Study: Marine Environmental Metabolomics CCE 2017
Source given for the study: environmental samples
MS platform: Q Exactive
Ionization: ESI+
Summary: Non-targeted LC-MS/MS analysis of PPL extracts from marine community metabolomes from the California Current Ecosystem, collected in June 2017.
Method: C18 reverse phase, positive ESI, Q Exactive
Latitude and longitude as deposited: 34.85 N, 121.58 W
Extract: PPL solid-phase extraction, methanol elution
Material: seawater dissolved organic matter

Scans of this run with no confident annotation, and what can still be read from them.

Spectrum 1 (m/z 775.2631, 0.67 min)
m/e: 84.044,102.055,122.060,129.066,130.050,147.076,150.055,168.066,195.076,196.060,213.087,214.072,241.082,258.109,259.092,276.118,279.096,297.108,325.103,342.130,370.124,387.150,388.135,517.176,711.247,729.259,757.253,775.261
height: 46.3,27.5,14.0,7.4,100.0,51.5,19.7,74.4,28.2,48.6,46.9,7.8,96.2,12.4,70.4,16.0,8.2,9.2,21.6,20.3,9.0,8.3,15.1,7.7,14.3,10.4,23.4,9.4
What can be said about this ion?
By mass alone: 147.076 C5H11N2O3+, 130.050 C5H8NO3+, 129.066 C5H9N2O2+, 102.055 C4H8NO2+, 84.044 C4H6NO+. No confident formula. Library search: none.

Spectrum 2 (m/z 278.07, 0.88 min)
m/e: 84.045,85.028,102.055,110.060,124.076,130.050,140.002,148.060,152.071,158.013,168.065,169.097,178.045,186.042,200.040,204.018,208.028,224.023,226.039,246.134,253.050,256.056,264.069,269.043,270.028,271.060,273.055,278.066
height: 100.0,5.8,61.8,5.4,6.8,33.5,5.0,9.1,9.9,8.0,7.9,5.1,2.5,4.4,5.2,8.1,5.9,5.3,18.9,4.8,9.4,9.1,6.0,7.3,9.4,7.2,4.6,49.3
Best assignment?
By mass alone: 152.071 C8H10NO2+, 130.050 C5H8NO3+, 102.055 C4H8NO2+, 85.028 C4H5O2+, 84.045 C4H6NO+. No confident formula. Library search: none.

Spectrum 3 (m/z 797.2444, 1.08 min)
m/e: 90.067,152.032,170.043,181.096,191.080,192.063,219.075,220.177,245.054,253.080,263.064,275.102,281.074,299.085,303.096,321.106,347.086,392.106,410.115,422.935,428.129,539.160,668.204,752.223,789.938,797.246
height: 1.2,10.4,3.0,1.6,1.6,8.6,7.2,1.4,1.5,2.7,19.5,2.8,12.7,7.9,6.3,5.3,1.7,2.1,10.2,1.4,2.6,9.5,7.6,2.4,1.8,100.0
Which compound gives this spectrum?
No confident formula. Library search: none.

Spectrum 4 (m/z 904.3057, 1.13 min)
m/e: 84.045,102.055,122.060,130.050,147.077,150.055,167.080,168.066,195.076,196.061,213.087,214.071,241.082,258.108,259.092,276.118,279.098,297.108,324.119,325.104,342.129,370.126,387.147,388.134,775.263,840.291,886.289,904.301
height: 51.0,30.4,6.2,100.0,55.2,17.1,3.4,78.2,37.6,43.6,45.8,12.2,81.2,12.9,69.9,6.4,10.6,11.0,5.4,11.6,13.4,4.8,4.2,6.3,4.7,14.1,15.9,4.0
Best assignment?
By mass alone: 147.077 C5H11N2O3+, 130.050 C5H8NO3+, 122.060 C7H8NO+, 102.055 C4H8NO2+, 84.045 C4H6NO+. No confident formula. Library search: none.

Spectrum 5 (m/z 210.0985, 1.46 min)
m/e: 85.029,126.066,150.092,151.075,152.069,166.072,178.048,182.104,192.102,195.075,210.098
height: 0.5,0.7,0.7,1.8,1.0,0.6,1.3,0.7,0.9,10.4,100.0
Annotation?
By mass alone: 150.092 C9H12NO+, 126.066 C5H8N3O+. No confident formula. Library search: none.

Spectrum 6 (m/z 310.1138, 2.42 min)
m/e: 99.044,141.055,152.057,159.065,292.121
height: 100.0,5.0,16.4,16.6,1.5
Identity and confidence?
No confident formula. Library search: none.

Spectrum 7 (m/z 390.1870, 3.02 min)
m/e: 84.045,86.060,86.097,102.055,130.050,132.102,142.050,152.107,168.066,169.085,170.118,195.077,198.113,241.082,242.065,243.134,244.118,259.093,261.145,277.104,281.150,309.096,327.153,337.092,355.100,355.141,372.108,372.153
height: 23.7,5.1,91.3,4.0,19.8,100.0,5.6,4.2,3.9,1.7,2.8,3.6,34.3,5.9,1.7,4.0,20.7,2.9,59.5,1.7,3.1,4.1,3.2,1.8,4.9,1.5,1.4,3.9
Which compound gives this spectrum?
By mass alone: 142.050 C6H8NO3+, 130.050 C5H8NO3+, 86.097 C5H12N+, 86.060 C4H8NO+, 84.045 C4H6NO+. No confident formula. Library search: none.

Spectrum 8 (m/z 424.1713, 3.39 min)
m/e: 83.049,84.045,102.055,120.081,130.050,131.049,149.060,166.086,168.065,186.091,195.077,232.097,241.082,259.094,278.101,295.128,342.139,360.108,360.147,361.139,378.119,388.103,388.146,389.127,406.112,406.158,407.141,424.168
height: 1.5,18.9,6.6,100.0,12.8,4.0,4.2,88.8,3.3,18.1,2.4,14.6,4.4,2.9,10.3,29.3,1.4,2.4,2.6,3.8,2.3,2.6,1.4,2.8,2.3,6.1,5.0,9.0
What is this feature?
By mass alone: 130.050 C5H8NO3+, 120.081 C8H10N+, 102.055 C4H8NO2+, 84.045 C4H6NO+. No confident formula. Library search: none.

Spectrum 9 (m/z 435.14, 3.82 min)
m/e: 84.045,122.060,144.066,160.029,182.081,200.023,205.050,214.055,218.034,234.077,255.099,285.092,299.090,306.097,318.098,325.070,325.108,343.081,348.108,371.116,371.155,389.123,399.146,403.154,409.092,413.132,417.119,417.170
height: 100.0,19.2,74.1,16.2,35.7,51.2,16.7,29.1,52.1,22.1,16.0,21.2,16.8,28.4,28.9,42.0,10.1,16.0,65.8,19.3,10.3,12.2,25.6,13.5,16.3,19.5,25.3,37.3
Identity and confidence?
By mass alone: 144.066 C6H10NO3+, 122.060 C7H8NO+, 84.045 C4H6NO+. No confident formula. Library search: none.

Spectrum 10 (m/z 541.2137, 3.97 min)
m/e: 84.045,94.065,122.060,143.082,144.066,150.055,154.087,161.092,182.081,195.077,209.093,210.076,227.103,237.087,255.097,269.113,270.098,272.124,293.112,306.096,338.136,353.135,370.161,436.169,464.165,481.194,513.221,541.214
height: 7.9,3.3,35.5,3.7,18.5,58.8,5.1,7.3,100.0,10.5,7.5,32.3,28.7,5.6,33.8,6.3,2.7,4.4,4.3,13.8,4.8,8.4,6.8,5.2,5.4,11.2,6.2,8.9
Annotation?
By mass alone: 161.092 C6H13N2O3+, 154.087 C8H12NO2+, 144.066 C6H10NO3+, 84.045 C4H6NO+. No confident formula. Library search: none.

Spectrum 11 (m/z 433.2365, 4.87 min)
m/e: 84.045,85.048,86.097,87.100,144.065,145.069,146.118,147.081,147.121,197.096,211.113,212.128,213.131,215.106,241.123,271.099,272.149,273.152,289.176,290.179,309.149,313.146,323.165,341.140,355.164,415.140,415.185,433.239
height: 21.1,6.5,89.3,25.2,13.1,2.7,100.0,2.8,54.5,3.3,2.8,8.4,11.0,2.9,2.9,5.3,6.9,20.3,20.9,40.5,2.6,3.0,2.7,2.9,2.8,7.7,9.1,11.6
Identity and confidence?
By mass alone: 144.065 C6H10NO3+, 86.097 C5H12N+, 84.045 C4H6NO+. No confident formula. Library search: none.

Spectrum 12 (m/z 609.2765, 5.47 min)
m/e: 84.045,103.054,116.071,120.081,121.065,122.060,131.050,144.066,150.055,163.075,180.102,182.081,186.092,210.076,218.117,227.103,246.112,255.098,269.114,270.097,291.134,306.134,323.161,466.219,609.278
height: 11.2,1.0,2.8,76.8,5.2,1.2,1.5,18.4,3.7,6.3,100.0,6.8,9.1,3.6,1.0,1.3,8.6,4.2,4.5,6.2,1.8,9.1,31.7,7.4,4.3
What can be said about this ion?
By mass alone: 144.066 C6H10NO3+, 120.081 C8H10N+, 84.045 C4H6NO+. No confident formula. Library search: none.

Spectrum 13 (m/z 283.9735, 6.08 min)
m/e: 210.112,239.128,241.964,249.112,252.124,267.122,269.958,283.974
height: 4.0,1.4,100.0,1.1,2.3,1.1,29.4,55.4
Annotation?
No confident formula. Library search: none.

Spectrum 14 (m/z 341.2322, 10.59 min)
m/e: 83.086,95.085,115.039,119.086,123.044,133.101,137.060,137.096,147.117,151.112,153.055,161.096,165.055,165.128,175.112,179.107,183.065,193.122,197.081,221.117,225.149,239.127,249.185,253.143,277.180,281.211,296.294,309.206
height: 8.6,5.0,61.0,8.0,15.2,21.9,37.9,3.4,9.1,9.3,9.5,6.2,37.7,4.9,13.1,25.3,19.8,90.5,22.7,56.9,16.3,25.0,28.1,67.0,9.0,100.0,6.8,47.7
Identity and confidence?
By mass alone: 151.112 C10H15O+, 147.117 C11H15+, 133.101 C10H13+, 119.086 C9H11+, 115.039 C5H7O3+, 95.085 C7H11+, 83.086 C6H11+. No confident formula. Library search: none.

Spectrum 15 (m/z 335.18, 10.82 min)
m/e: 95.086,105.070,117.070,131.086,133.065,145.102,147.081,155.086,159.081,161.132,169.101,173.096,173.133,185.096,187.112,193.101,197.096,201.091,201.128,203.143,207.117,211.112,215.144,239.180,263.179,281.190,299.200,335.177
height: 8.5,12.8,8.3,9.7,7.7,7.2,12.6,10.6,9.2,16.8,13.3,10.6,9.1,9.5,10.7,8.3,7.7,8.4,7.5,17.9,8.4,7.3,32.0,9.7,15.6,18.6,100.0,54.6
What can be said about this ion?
By mass alone: 173.133 C13H17+, 169.101 C13H13+, 161.132 C12H17+, 155.086 C12H11+, 145.102 C11H13+, 131.086 C10H11+, 117.070 C9H9+, 105.070 C8H9+, 95.086 C7H11+. No confident formula. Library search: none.

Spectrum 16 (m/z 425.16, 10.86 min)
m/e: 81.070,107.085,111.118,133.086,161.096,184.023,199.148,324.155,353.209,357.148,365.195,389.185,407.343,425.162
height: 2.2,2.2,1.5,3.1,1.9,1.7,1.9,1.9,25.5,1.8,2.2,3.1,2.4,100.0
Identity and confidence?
By mass alone: 133.086 C6H13O3+, 107.085 C8H11+, 81.070 C6H9+. No confident formula. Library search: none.

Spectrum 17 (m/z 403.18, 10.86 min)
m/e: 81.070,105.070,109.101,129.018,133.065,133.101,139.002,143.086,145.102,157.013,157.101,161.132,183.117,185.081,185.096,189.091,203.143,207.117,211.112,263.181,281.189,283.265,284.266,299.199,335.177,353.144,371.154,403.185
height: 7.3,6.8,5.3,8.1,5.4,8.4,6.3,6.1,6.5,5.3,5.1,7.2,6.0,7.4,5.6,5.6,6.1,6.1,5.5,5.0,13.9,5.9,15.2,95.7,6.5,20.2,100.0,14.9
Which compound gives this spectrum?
By mass alone: 161.132 C12H17+, 157.101 C12H13+, 145.102 C11H13+, 143.086 C11H11+, 133.101 C10H13+, 109.101 C8H13+, 105.070 C8H9+, 81.070 C6H9+. No confident formula. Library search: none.
